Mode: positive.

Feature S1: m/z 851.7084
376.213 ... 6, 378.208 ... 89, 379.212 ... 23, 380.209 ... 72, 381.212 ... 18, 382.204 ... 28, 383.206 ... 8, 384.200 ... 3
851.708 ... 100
Ion formula C53H96NaO6+; adduct and structure open. A better scan would help confirm this.

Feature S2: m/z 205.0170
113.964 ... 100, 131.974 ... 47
Likely inorganic or metal-containing ion. Confidence 0.80.

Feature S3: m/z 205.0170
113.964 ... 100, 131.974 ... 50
Likely inorganic or metal-containing ion. Confidence 0.80.

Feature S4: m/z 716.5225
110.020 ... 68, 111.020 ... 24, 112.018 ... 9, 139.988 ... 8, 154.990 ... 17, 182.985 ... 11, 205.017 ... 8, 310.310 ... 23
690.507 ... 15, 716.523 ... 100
Ion C39H75NO8P+, likely [M+H]+ of C39H74NO8P; structure open. Likely class: Glycerophospholipids. A better scan would help confirm this. Confidence 0.93.
Annotated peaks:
111.020 C2H8O3P+
154.990 C6H4O3P+
182.985 C7H4O4P+
310.310 C20H40NO+
690.507 C37H73NO8P+ (loss of C2H2)
716.523 precursor

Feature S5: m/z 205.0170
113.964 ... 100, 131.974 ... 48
Likely inorganic or metal-containing ion. Confidence 0.80.

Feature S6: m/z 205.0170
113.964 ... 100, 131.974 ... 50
Likely inorganic or metal-containing ion. Confidence 0.80.

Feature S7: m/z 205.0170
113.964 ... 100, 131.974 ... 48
Likely inorganic or metal-containing ion. Confidence 0.80.

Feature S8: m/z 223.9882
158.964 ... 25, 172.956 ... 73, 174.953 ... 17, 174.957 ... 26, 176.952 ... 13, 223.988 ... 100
Likely inorganic or metal-containing ion. Confidence 0.80.
